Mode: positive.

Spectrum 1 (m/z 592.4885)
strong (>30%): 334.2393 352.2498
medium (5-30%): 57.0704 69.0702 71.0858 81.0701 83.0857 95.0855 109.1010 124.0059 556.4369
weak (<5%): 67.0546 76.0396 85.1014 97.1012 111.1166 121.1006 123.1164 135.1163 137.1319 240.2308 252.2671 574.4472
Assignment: By mass alone: 109.1010 C8H13+, 95.0855 C7H11+, 83.0857 C6H11+, 81.0701 C6H9+, 71.0858 C5H11+, 69.0702 C5H9+, 57.0704 C4H9+. RT = 26.1 min

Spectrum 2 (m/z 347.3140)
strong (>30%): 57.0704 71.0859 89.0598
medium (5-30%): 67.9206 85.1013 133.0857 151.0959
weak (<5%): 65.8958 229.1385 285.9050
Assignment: Likely 2-[2-(2-tetradecoxyethoxy)ethoxy]ethanol, CCCCCCCCCCCCCCOCCOCCOCCO or a close isomer (C20H42O4, [M+H]+). Likely class: Organooxygen compounds. (p = 0.70). RT = 26.0 min.
Peak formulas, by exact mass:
- 151.0959 = C6H15O4+
- 85.1013 = C6H13+
- 71.0859 = C5H11+
- 57.0704 = C4H9+
Ranked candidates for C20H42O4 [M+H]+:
- 2-[2-(2-tetradecoxyethoxy)ethoxy]ethanol, CCCCCCCCCCCCCCOCCOCCOCCO 0.70
- none of these 0.30

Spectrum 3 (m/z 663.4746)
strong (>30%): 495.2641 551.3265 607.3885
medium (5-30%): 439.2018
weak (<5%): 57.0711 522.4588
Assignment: Ion formula probably C35H69NO8P+. The selected precursor is its M+1 isotope peak. RT = 25.9 min

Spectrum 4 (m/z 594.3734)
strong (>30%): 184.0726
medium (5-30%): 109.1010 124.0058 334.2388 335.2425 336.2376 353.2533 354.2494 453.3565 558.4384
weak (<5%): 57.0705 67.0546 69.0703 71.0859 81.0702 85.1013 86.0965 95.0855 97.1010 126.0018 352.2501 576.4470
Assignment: Ion formula probably C29H57NO9P+. Likely class: Glycerophospholipids. (p = 0.78). RT = 26.3 min.
Peak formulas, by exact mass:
- 453.3565 = C27H49O5+
- 336.2376 = C16H34NO6+
- 335.2425 = C17H35O6+
- 184.0726 = C5H15NO4P+
- 109.1010 = C8H13+
- 95.0855 = C7H11+
- 86.0965 = C5H12N+

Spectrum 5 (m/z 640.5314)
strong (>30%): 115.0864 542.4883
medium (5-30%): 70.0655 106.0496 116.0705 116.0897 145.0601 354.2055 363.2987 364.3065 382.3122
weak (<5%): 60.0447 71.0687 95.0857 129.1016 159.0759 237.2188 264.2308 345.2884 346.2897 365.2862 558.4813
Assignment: C37H71N2O6+; most likely C37H70N2O6 as [M+H]+. No structure assigned. The selected precursor is its M+1 isotope peak. (p = 0.84). RT = 26.8 min

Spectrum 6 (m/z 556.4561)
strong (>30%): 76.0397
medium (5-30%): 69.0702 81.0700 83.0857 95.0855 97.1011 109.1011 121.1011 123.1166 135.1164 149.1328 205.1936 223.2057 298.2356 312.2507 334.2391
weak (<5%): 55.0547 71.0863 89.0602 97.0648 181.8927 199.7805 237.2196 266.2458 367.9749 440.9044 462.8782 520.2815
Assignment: C32H62NO6+; most likely C32H61NO6 as [M+H]+. No structure assigned. (p = 0.78). RT = 26.0 min.
Peak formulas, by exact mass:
- 223.2057 = C15H27O+
- 149.1328 = C11H17+
- 135.1164 = C10H15+
- 123.1166 = C9H15+
- 121.1011 = C9H13+
- 109.1011 = C8H13+
- 97.1011 = C7H13+
- 97.0648 = C6H9O+
- 95.0855 = C7H11+
- 83.0857 = C6H11+
- 81.0700 = C6H9+
- 76.0397 = C2H6NO2+
- 69.0702 = C5H9+
- 55.0547 = C4H7+
Ranked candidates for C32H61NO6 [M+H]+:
- CC(C)CCCCCCCCCC(O)CC(=O)OC(CCCCCCCCCC(C)C)CC(=O)NCC(=O)O (in silico) 0.13
- none of these 0.87

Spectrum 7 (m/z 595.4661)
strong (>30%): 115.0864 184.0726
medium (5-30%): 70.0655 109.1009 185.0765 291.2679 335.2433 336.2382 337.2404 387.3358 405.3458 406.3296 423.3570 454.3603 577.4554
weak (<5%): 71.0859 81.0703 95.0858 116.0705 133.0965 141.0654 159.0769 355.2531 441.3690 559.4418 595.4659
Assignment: By mass alone: 115.0864 C5H11N2O+, 109.1009 C8H13+, 70.0655 C4H8N+. Commonly read as 70.0655 (proline immonium), though other structures fit. RT = 26.5 min

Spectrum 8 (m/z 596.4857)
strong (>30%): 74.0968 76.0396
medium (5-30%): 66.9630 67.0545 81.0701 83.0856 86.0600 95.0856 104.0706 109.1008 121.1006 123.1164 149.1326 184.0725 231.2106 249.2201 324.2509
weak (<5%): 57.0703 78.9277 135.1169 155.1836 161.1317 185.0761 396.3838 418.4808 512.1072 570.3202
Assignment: Ion formula probably C35H66NO6+. (p = 0.65). RT = 25.8 min.
Peak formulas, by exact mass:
- 396.3838 = C25H50NO2+
- 249.2201 = C17H29O+
- 231.2106 = C17H27+
- 184.0725 = C9H12O4+•
- 161.1317 = C12H17+
- 149.1326 = C11H17+
- 135.1169 = C10H15+
- 123.1164 = C9H15+
- 121.1006 = C9H13+
- 109.1008 = C8H13+
- 104.0706 = C4H10NO2+
- 95.0856 = C7H11+
- 86.0600 = C4H8NO+
- 83.0856 = C6H11+
- 81.0701 = C6H9+
- 76.0396 = C2H6NO2+
- 74.0968 = C4H12N+
- 67.0545 = C5H7+
- 57.0703 = C4H9+

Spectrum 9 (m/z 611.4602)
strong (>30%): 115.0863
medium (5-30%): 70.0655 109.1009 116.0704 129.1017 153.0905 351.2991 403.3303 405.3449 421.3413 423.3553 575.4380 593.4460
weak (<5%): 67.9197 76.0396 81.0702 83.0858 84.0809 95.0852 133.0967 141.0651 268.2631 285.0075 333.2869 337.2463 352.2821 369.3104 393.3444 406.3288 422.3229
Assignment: C34H63N2O7+; most likely C34H62N2O7 as [M+H]+. No structure assigned. Likely class: Carboxylic acids and derivatives. A better scan would help confirm this. (p = 0.91). RT = 26.7 min.
Peak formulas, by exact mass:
- 421.3413 = C25H45N2O3+
- 403.3303 = C25H43N2O2+
- 351.2991 = C21H39N2O2+
- 153.0905 = C9H13O2+
- 129.1017 = C6H13N2O+
- 116.0704 = C5H10NO2+
- 115.0863 = C5H11N2O+
- 109.1009 = C8H13+
- 70.0655 = C4H8N+
Ranked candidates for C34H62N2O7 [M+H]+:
- CCCCCC=CCCCCCCCC(=O)OC(CCCCCC)CCCCCCC(=O)NCC(=O)NC(CO)C(=O)O 0.09
- CC(C)CCCCCCCC=CCCC(=O)OC(CCCCCCCCC(C)C)CC(=O)NCC(=O)NC(CO)C(=O)O (in silico) 0.03
- none of these 0.88

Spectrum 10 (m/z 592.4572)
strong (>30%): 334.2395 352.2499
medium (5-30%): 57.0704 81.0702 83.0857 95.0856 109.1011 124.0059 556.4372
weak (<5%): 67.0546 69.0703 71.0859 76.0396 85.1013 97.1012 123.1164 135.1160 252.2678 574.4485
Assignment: Tentatively CC(C)CCCCCCCCCCCC(O)C(CS(=O)(=O)O)NC(=O)C(O)CCCCCCCCCCC(C)C or a related isomer (C32H65NO6S, [M+H]+). Likely class: Fatty Acyls. (p = 0.51). RT = 25.8 min.
Peak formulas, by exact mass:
- 574.4485 = C32H64NO5S+ loss of H2O
- 556.4372 = C32H62NO4S+ loss of 2 H2O
- 352.2499 = C17H38NO4S+
- 334.2395 = C17H36NO3S+
- 124.0059 = C2H6NO3S+
- 123.1164 = C9H15+
- 109.1011 = C8H13+
- 97.1012 = C7H13+
- 95.0856 = C7H11+
- 83.0857 = C6H11+
- 81.0702 = C6H9+
- 71.0859 = C5H11+
- 69.0703 = C5H9+
- 57.0704 = C4H9+
Ranked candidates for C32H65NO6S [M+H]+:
- CC(C)CCCCCCCCCCCC(O)C(CS(=O)(=O)O)NC(=O)C(O)CCCCCCCCCCC(C)C 0.35
- CCCCCCCCCCCCCCC(O)C(CS(=O)(=O)O)NC(=O)C(O)CCCCCCCCCCCCC 0.12
- none of these 0.53

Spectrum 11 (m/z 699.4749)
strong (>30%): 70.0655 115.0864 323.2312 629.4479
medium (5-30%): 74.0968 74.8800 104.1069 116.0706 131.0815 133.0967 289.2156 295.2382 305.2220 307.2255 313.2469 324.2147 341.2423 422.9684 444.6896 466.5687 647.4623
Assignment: Tentative formulas, best first: C37H67N2O10+ (score 0.11, explains 88%). By mass alone: 133.0967 C5H13N2O2+, 131.0815 C5H11N2O2+, 116.0706 C5H10NO2+, 115.0864 C5H11N2O+, 104.1069 C5H14NO+, 74.0968 C4H12N+, 70.0655 C4H8N+. Commonly read as 70.0655 (proline immonium), though other structures fit. RT = 26.5 min

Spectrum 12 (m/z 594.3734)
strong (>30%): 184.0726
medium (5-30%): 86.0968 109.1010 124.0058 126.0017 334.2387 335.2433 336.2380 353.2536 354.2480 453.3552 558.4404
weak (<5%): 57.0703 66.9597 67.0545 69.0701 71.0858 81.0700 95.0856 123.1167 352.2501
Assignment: Ion formula probably C29H57NO9P+. (p = 0.78). RT = 25.9 min.
Peak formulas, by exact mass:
- 453.3552 = C27H49O5+
- 336.2380 = C16H34NO6+
- 335.2433 = C17H35O6+
- 184.0726 = C5H15NO4P+
- 109.1010 = C8H13+
- 95.0856 = C7H11+
- 86.0968 = C5H12N+

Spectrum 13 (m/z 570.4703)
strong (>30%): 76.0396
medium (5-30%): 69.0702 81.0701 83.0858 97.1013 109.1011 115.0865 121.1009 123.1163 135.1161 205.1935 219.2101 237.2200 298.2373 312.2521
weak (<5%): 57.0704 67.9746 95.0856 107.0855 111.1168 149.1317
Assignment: C33H64NO6+; most likely C33H63NO6 as [M+H]+. No structure assigned. Likely class: Carboxylic acids and derivatives. (p = 0.80). RT = 26.5 min.
Peak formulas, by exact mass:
- 312.2521 = C18H34NO3+
- 298.2373 = C17H32NO3+
- 237.2200 = C16H29O+
- 219.2101 = C16H27+
- 135.1161 = C10H15+
- 123.1163 = C9H15+
- 121.1009 = C9H13+
- 109.1011 = C8H13+
- 97.1013 = C7H13+
- 83.0858 = C6H11+
- 81.0701 = C6H9+
- 76.0396 = C2H6NO2+
- 69.0702 = C5H9+

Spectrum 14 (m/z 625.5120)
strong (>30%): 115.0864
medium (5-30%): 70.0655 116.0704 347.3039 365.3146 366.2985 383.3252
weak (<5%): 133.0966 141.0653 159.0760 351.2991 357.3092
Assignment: Tentative formulas, best first: C36H69N2O6+ (score 0.44, explains 100%). By mass alone: 116.0704 C5H10NO2+, 115.0864 C5H11N2O+, 70.0655 C4H8N+. Commonly read as 70.0655 (proline immonium), though other structures fit. RT = 26.5 min

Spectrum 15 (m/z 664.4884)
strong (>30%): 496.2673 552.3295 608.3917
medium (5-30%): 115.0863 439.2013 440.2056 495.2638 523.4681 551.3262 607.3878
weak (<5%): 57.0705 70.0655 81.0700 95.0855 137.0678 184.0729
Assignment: Ion formula C35H71NO8P+; adduct and structure open. A better scan would help confirm this. Some main peaks are unassigned, so the spectrum may be mixed. RT = 26.7 min

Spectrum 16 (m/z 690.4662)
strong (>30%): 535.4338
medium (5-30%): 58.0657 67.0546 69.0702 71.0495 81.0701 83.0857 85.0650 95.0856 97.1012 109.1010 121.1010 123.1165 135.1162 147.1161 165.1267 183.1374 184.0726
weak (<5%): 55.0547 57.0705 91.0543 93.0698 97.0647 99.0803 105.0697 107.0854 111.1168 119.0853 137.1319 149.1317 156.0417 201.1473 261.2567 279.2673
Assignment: C36H69NO9P+; most likely C36H68NO9P as [M+H]+. No structure assigned. (p = 0.75). RT = 26.3 min.
Peak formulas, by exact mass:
- 535.4338 = C33H59O5+
- 184.0726 = C5H15NO4P+
- 183.1374 = C11H19O2+
- 165.1267 = C11H17O+
- 147.1161 = C11H15+
- 137.1319 = C10H17+
- 135.1162 = C10H15+
- 123.1165 = C9H15+
- 121.1010 = C9H13+
- 109.1010 = C8H13+
- 97.1012 = C7H13+
- 95.0856 = C7H11+
- 85.0650 = C5H9O+
- 83.0857 = C6H11+
- 81.0701 = C6H9+
- 71.0495 = C4H7O+
- 69.0702 = C5H9+
- 67.0546 = C5H7+
- 58.0657 = C3H8N+

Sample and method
Organism or sample type: Postechiella marina
Instrument: Q Exactive Plus
Preparation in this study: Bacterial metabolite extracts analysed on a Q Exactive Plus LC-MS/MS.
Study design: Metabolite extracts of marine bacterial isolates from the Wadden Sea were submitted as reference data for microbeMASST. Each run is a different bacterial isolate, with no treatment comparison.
Setting: Wadden Sea isolate
Material: bacterial metabolite extract
Dataset: microbeMASST submission MPI Bremen
